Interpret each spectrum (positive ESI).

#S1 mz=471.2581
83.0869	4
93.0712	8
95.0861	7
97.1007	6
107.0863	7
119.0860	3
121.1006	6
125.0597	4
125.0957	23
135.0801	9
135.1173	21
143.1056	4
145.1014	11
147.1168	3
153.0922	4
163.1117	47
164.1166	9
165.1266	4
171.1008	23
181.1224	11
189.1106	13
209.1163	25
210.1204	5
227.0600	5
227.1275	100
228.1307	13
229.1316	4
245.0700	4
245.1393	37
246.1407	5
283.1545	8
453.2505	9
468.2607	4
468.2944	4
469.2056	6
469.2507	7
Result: Likely formula C24H38O9 ([M+H]+, ion C24H39O9+). Estimated probability 0.74. Observed at 353 s.
Peaks:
  283.1545 = C15H23O5+
  227.1275 = C12H19O4+
  209.1163 = C12H17O3+
  181.1224 = C11H17O2+
  171.1008 = C9H15O3+
  165.1266 = C11H17O+
  163.1117 = C11H15O+
  145.1014 = C11H13+
  135.1173 = C10H15+
  135.0801 = C9H11O+
  125.0957 = C8H13O+
  121.1006 = C9H13+
  107.0863 = C8H11+
  97.1007 = C7H13+
  95.0861 = C7H11+

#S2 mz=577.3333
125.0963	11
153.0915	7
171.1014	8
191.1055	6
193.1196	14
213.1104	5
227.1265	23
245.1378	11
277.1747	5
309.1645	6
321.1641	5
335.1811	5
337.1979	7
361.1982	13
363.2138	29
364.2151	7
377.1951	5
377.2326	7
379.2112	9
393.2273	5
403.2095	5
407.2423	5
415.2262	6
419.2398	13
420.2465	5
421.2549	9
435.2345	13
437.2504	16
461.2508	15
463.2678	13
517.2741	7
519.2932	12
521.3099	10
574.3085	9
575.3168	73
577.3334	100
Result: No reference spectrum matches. No confident formula. By mass alone: 171.1014 C9H15O3+, 153.0915 C9H13O2+, 125.0963 C8H13O+. Observed at 364 s.

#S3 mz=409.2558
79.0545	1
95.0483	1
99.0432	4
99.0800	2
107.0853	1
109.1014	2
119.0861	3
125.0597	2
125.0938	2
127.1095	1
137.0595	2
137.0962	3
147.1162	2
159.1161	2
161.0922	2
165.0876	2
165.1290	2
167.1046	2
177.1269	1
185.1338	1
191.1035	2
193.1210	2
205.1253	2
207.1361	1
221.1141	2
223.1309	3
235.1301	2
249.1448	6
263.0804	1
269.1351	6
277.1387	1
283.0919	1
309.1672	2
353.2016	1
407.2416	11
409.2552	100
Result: Tentative composition C21H38NaO6+. Estimated probability 0.57. Observed at 363 s.
Peaks:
  409.2552 = C21H38NaO6+ precursor
  309.1672 = C15H26NaO5+
  269.1351 = C12H22NaO5+
  235.1301 = C12H20NaO3+
  223.1309 = C11H20NaO3+
  221.1141 = C11H18NaO3+
  207.1361 = C11H20NaO2+
  191.1035 = C10H16NaO2+
  177.1269 = C12H17O+
  167.1046 = C8H16NaO2+
  165.0876 = C8H14NaO2+
  159.1161 = C12H15+
  147.1162 = C11H15+
  137.0962 = C9H13O+
  137.0595 = C8H9O2+
  125.0938 = C6H14NaO+
  125.0597 = C7H9O2+
  119.0861 = C9H11+
  109.1014 = C8H13+
  107.0853 = C8H11+
  99.0800 = C6H11O+
  99.0432 = C5H7O2+
  95.0483 = C6H7O+
  79.0545 = C6H7+

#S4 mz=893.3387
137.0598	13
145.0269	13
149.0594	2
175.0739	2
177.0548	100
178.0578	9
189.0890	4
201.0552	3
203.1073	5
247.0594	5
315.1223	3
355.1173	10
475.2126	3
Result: Likely formula C50H52O15 ([M+H]+, ion C50H53O15+). Estimated probability 0.80. Observed at 367 s.
Peaks:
  355.1173 = C20H19O6+
  247.0594 = C13H11O5+
  203.1073 = C13H15O2+
  177.0548 = C10H9O3+
  137.0598 = C8H9O2+

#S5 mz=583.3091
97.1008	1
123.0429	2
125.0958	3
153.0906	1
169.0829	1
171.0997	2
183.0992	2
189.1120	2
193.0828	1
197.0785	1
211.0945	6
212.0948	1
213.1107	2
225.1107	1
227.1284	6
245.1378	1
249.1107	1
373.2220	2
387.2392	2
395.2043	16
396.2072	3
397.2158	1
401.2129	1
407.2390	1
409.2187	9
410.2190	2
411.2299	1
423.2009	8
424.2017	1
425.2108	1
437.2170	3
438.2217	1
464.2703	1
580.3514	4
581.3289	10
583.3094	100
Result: Tentative composition C28H48NaO11+. Observed at 365 s.
Peaks:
  583.3094 = C28H48NaO11+ precursor
  409.2187 = C20H34NaO7+
  407.2390 = C21H36NaO6+
  401.2129 = C18H34NaO8+
  395.2043 = C19H32NaO7+
  387.2392 = C20H35O7+
  373.2220 = C19H33O7+
  249.1107 = C12H18NaO4+
  245.1378 = C12H21O5+
  227.1284 = C12H19O4+
  211.0945 = C9H16NaO4+
  197.0785 = C8H14NaO4+
  193.0828 = C9H14NaO3+
  189.1120 = C9H17O4+
  183.0992 = C8H16NaO3+
  171.0997 = C7H16NaO3+
  169.0829 = C7H14NaO3+
  153.0906 = C9H13O2+
  125.0958 = C8H13O+
  97.1008 = C7H13+

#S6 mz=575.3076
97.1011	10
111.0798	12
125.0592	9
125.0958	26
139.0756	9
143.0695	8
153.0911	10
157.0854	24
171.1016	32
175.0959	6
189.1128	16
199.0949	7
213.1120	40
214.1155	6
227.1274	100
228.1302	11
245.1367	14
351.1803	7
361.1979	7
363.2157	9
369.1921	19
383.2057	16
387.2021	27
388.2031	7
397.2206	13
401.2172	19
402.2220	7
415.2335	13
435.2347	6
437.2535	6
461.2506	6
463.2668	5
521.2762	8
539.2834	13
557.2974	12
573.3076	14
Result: Tentative composition C28H47O12+. Observed at 360 s.
Peaks:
  557.2974 = C28H45O11+
  539.2834 = C28H43O10+
  521.2762 = C28H41O9+
  463.2668 = C26H39O7+
  437.2535 = C24H37O7+
  415.2335 = C21H35O8+
  401.2172 = C20H33O8+
  397.2206 = C21H33O7+
  387.2021 = C19H31O8+
  383.2057 = C20H31O7+
  369.1921 = C19H29O7+
  363.2157 = C21H31O5+
  351.1803 = C19H27O6+
  227.1274 = C12H19O4+
  213.1120 = C11H17O4+
  189.1128 = C9H17O4+
  175.0959 = C8H15O4+
  171.1016 = C9H15O3+
  157.0854 = C8H13O3+
  153.0911 = C9H13O2+
  143.0695 = C7H11O3+
  139.0756 = C8H11O2+
  125.0958 = C8H13O+
  125.0592 = C7H9O2+
  111.0798 = C7H11O+
  97.1011 = C7H13+

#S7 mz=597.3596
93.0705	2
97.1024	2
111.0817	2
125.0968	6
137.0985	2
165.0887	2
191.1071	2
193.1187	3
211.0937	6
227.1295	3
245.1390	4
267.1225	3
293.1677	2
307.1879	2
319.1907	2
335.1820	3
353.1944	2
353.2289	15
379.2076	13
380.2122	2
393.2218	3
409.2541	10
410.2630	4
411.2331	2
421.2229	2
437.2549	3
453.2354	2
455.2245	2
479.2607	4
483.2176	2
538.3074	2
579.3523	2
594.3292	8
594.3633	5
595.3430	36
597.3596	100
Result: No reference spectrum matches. No confident formula. Observed at 357 s.

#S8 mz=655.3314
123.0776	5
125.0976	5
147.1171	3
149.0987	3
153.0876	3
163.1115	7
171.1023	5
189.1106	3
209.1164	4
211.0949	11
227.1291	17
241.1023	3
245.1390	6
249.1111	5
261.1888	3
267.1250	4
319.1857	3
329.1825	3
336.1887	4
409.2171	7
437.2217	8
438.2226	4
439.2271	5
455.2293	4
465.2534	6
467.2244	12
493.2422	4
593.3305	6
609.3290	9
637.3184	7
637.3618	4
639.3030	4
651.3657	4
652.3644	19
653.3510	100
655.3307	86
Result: Tentative composition C31H52NaO13+. Observed at 369 s.

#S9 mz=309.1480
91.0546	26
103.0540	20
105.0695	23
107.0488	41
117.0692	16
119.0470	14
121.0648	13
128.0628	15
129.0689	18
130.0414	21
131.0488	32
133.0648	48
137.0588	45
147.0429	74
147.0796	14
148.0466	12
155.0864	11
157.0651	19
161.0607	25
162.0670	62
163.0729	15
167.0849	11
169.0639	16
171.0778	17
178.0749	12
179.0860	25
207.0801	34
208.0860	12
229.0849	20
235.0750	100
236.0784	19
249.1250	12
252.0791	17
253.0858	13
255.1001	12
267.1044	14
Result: Tentative composition C20H21O3+. Estimated probability 0.81. Observed at 355 s.
Peaks:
  253.0858 = C16H13O3+
  235.0750 = C16H11O2+
  229.0849 = C14H13O3+
  207.0801 = C15H11O+
  179.0860 = C14H11+
  169.0639 = C12H9O+
  167.0849 = C13H11+
  162.0670 = C10H10O2+•
  157.0651 = C11H9O+
  155.0864 = C12H11+
  147.0796 = C10H11O+
  137.0588 = C8H9O2+
  133.0648 = C9H9O+
  131.0488 = C9H7O+
  130.0414 = C9H6O+•
  129.0689 = C10H9+
  128.0628 = C10H8+•
  121.0648 = C8H9O+
  117.0692 = C9H9+
  107.0488 = C7H7O+
  105.0695 = C8H9+
  103.0540 = C8H7+
  91.0546 = C7H7+

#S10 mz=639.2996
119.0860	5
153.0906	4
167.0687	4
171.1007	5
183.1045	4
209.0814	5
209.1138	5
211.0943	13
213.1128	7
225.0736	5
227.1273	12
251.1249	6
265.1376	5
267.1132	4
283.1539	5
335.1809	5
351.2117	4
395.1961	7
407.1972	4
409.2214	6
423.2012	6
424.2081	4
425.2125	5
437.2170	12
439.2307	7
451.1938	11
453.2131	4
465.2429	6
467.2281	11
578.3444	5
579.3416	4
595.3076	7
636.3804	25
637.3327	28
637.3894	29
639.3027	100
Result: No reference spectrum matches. No confident formula. By mass alone: 119.0860 C9H11+. Observed at 356 s.

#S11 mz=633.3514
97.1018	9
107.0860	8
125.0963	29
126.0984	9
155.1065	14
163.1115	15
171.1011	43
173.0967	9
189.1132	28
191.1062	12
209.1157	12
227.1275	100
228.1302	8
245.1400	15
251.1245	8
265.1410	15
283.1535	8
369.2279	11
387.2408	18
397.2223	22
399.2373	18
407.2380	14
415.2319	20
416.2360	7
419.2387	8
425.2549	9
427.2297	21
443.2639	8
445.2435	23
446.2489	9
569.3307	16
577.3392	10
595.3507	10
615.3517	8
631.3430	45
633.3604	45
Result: Tentative composition C31H53O13+. Observed at 369 s.
Peaks:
  569.3307 = C30H49O10+
  445.2435 = C22H37O9+
  443.2639 = C23H39O8+
  425.2549 = C23H37O7+
  415.2319 = C21H35O8+
  399.2373 = C21H35O7+
  397.2223 = C21H33O7+
  369.2279 = C20H33O6+
  283.1535 = C15H23O5+
  227.1275 = C12H19O4+
  191.1062 = C12H15O2+
  173.0967 = C12H13O+
  171.1011 = C9H15O3+
  163.1115 = C11H15O+
  155.1065 = C9H15O2+
  125.0963 = C8H13O+
  107.0860 = C8H11+
  97.1018 = C7H13+

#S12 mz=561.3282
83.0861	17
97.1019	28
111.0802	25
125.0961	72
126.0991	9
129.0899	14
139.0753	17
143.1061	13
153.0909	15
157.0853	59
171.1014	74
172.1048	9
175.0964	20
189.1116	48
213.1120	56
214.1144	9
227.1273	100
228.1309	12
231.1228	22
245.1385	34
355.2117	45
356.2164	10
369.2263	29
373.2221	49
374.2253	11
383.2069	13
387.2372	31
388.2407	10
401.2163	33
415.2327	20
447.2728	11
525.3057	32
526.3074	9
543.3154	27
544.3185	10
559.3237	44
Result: Tentative composition C28H49O11+. Observed at 365 s.
Peaks:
  543.3154 = C28H47O10+
  525.3057 = C28H45O9+
  447.2728 = C26H39O6+
  415.2327 = C21H35O8+
  401.2163 = C20H33O8+
  387.2372 = C20H35O7+
  383.2069 = C20H31O7+
  373.2221 = C19H33O7+
  369.2263 = C20H33O6+
  355.2117 = C19H31O6+
  245.1385 = C12H21O5+
  231.1228 = C11H19O5+
  227.1273 = C12H19O4+
  213.1120 = C11H17O4+
  189.1116 = C9H17O4+
  175.0964 = C8H15O4+
  171.1014 = C9H15O3+
  157.0853 = C8H13O3+
  153.0909 = C9H13O2+
  143.1061 = C8H15O2+
  139.0753 = C8H11O2+
  125.0961 = C8H13O+
  111.0802 = C7H11O+
  97.1019 = C7H13+
  83.0861 = C6H11+

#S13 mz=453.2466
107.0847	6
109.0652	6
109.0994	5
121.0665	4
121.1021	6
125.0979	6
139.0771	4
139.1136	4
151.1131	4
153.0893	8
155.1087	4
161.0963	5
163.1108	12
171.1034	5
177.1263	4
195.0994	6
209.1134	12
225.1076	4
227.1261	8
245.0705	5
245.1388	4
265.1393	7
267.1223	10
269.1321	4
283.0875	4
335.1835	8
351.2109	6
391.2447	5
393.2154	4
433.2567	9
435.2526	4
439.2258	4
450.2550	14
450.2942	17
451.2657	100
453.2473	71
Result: Tentative composition C24H37O8+. This ion alone may not settle the call. Some main peaks are unassigned, so the spectrum may be mixed. Observed at 349 s.

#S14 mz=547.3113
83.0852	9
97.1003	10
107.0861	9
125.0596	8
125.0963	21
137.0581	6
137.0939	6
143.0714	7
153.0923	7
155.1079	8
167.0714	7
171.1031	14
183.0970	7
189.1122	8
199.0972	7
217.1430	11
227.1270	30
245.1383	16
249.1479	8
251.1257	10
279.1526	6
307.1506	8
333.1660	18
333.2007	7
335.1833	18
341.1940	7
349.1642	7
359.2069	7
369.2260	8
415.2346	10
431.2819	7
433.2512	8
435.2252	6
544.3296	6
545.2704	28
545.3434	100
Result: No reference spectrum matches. No confident formula. By mass alone: 125.0963 C8H13O+, 125.0596 C7H9O2+, 107.0861 C8H11+, 83.0852 C6H11+. Observed at 356 s.

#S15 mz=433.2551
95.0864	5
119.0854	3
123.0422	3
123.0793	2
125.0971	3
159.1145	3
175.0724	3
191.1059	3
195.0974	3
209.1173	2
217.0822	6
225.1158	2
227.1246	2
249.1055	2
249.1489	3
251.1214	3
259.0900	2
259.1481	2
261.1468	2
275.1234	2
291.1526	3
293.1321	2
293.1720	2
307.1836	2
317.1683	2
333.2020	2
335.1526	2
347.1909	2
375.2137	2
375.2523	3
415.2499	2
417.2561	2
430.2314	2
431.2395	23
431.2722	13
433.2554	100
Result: Tentative composition C23H38NaO6+. Observed at 361 s.

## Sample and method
Organism or sample type: Homo sapiens
Acquired on: maXis
Preparation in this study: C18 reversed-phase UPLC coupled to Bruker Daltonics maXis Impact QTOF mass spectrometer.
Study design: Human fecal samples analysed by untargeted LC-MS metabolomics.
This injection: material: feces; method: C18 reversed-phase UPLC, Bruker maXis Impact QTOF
Project: ONR - Human- QTOF
